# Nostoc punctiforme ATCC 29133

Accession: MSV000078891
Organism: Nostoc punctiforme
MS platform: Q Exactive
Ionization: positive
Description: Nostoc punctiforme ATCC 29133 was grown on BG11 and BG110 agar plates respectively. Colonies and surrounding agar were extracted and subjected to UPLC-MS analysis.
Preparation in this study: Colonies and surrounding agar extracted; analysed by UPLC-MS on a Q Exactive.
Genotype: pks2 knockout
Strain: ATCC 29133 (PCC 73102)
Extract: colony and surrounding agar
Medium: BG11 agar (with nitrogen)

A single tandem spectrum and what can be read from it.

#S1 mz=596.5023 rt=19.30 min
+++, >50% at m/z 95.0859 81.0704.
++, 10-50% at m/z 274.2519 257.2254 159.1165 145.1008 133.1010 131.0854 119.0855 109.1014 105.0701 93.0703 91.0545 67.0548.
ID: By mass alone: 133.1010 C10H13+, 131.0854 C10H11+, 119.0855 C9H11+, 109.1014 C8H13+, 105.0701 C8H9+, 95.0859 C7H11+, 93.0703 C7H9+, 91.0545 C7H7+, 81.0704 C6H9+, 67.0548 C5H7+.
